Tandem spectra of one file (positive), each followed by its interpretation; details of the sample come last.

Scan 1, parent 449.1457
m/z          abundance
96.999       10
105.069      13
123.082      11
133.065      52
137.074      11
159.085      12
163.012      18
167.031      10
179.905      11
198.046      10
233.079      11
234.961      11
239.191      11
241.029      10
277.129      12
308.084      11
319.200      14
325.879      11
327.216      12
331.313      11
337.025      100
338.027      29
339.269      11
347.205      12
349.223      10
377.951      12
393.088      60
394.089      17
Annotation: By mass alone: 105.069 C8H9+. Formula: undetermined. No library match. Retention time: 7.1 min.

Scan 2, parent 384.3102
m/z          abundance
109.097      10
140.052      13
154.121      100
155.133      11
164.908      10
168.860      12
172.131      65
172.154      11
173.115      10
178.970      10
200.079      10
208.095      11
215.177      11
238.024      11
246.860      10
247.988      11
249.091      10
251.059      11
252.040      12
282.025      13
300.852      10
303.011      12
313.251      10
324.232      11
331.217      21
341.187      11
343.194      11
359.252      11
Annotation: The ion is C22H42NO4+. A better scan would help confirm this. Some main peaks are unassigned, so the spectrum may be mixed. Retention time: 7.1 min.

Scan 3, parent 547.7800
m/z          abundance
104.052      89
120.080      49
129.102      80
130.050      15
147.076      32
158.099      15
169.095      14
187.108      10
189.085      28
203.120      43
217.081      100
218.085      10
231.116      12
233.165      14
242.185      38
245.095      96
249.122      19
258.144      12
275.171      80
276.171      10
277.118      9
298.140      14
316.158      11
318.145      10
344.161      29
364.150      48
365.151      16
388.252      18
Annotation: By mass alone: 130.050 C5H8NO3+, 120.080 C8H10N+. Commonly read as 120.080 (phenylalanine immonium), though other structures fit. Formula: undetermined. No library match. Retention time: 5.3 min.

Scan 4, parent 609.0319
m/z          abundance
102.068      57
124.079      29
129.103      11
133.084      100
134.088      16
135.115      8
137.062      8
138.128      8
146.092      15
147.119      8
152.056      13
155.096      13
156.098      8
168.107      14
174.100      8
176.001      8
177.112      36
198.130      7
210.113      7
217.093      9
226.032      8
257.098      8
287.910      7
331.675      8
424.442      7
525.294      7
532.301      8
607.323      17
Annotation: By mass alone: 138.128 C9H16N+, 129.103 C6H13N2O+. Formula: undetermined. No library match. Retention time: 5.6 min.

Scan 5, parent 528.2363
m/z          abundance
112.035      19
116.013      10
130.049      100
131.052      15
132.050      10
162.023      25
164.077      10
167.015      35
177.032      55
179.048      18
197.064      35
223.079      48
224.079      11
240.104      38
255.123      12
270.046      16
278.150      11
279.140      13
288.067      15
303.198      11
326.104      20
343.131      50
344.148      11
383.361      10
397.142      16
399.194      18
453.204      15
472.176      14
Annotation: Likely formula C24H37N3O8S ([M+H]+, ion C24H38N3O8S+). Class: Carboxylic acids and derivatives. Estimated probability 0.89. Retention time: 6.6 min.
Assigned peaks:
  130.049 C5H8NO3+
  167.015 C8H7O2S+
  240.104 C12H18NO2S+
  255.123 C13H19O5+
  279.140 C16H23O2S+
  303.198 C16H31O3S+
  326.104 C15H20NO5S+
  343.131 C15H23N2O5S+
  397.142 C18H25N2O6S+
  399.194 C19H31N2O5S+
  453.204 C22H33N2O6S+ (C2H5NO2 lost)
  472.176 C20H30N3O8S+ (C4H8 lost)

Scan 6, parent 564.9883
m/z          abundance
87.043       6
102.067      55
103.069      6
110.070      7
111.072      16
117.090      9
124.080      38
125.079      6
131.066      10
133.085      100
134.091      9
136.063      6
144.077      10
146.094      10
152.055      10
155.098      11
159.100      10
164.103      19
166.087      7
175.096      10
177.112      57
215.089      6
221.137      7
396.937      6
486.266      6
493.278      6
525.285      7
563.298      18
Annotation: By mass alone: 87.043 C4H7O2+. Formula: undetermined. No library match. Retention time: 5.5 min.

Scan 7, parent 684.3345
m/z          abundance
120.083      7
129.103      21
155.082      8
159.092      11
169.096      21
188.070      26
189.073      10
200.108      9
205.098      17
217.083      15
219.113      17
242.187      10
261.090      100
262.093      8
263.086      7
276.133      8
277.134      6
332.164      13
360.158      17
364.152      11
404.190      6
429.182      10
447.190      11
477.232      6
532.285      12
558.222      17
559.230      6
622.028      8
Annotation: By mass alone: 129.103 C6H13N2O+. Formula: undetermined. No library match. Retention time: 5.7 min.

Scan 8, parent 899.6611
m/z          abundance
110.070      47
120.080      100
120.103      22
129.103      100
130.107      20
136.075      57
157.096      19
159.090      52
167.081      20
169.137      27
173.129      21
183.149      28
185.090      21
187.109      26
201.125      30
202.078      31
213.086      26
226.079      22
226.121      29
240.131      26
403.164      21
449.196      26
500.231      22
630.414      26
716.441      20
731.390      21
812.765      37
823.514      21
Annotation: By mass alone: 129.103 C6H13N2O+, 120.103 C5H14NO2+, 120.080 C8H10N+. Commonly read as 120.080 (phenylalanine immonium), though other structures fit. Formula: undetermined. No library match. Retention time: 6.7 min.

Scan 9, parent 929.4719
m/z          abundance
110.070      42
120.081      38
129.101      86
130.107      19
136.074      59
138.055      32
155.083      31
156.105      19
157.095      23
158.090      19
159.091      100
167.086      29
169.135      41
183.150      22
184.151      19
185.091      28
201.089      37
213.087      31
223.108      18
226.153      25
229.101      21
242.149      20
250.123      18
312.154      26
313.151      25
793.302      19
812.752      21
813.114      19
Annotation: By mass alone: 169.135 C9H17N2O+, 159.091 C10H11N2+, 120.081 C8H10N+. Commonly read as 159.091 (tryptophan immonium), 120.081 (phenylalanine immonium), though other structures fit. Formula: undetermined. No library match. Retention time: 6.9 min.

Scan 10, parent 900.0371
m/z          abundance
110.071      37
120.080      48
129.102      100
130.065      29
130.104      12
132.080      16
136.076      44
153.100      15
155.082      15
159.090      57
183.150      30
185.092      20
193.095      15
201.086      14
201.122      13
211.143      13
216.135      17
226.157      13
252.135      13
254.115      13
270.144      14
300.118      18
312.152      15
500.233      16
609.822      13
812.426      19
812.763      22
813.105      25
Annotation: By mass alone: 132.080 C9H10N+, 130.065 C9H8N+, 120.080 C8H10N+. Commonly read as 130.065 (indole methylene), 120.080 (phenylalanine immonium), though other structures fit. Formula: undetermined. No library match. Retention time: 6.8 min.

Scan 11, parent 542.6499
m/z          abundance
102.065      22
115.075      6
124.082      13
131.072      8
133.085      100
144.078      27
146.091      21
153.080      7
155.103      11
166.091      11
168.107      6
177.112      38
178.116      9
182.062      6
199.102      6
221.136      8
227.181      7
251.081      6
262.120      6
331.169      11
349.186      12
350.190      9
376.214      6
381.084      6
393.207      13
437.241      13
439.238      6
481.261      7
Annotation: By mass alone: 102.065 C3H8N3O+. Formula: undetermined. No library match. Retention time: 5.4 min.

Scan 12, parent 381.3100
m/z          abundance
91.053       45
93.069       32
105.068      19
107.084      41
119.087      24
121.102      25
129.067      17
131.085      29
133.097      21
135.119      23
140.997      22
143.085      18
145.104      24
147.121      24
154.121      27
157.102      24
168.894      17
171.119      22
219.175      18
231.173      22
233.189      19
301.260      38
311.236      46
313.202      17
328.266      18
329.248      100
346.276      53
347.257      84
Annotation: By mass alone: 157.102 C12H13+, 143.085 C11H11+, 131.085 C10H11+, 121.102 C9H13+, 93.069 C7H9+. Formula: undetermined. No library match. Retention time: 7.4 min.

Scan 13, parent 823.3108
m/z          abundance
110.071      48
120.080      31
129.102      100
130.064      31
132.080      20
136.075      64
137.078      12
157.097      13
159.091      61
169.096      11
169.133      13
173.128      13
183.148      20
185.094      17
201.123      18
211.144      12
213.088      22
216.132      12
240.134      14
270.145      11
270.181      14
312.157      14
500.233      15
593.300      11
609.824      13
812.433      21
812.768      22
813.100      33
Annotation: By mass alone: 159.091 C10H11N2+, 120.080 C8H10N+. Commonly read as 159.091 (tryptophan immonium), 120.080 (phenylalanine immonium), though other structures fit. Formula: undetermined. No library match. Retention time: 6.8 min.

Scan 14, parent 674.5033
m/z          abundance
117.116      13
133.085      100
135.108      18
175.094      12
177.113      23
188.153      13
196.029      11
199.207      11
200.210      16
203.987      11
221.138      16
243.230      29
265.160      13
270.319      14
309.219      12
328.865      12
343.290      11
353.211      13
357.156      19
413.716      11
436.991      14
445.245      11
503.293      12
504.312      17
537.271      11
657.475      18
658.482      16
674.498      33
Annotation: Tentative composition C33H72NO12+. Retention time: 9.1 min.

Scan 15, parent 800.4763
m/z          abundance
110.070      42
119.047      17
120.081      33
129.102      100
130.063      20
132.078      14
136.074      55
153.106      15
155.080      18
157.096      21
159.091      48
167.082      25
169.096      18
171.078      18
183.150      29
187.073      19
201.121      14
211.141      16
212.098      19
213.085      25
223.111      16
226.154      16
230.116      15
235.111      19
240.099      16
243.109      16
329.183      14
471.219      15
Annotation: By mass alone: 120.081 C8H10N+. Commonly read as 120.081 (phenylalanine immonium), though other structures fit. Formula: undetermined. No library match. Retention time: 6.9 min.

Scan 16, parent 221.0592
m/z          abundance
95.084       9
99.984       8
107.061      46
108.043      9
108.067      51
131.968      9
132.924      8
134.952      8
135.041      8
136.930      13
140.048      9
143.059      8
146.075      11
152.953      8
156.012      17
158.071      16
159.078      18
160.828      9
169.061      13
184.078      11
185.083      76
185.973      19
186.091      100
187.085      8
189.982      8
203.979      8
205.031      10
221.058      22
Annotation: Tentative composition C10H10ClN4+. Estimated probability 0.54. Retention time: 3.6 min.
Assigned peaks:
  107.061 C6H7N2+
  143.059 C9H7N2+ (CH3ClN2 lost)
  158.071 C9H8N3+ (CH2ClN lost)
  185.083 C10H9N4+ (HCl lost)
  221.058 C10H10ClN4+ precursor

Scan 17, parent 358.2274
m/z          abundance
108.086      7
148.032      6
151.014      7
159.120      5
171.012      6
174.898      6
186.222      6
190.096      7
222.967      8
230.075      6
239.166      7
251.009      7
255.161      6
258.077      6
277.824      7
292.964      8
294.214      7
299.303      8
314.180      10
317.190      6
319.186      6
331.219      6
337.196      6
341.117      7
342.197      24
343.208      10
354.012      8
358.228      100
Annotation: Tentative composition C24H28N3+. A better scan would help confirm this. Retention time: 7.5 min.

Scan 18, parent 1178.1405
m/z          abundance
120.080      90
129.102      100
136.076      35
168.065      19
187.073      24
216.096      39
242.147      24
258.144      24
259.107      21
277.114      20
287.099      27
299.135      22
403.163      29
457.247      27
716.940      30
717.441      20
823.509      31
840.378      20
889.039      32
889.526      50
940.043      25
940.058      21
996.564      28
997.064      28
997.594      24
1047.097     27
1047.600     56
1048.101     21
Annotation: By mass alone: 136.076 C8H10NO+, 120.080 C8H10N+. Commonly read as 136.076 (tyrosine immonium), 120.080 (phenylalanine immonium), though other structures fit. Formula: undetermined. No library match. Retention time: 6.7 min.

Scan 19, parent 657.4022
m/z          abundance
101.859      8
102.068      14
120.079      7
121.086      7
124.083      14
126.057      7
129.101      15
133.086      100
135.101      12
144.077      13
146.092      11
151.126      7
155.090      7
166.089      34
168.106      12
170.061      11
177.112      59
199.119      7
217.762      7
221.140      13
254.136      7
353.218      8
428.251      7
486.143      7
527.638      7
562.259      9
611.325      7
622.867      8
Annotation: By mass alone: 135.101 C6H15O3+. Formula: undetermined. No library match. Retention time: 5.2 min.

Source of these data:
Source: Homo sapiens
Instrument: maXis
Material: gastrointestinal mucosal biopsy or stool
Method: aqueous extract, maXis
Study: Human dataset
Tags: Human, Gastrointestinal tract
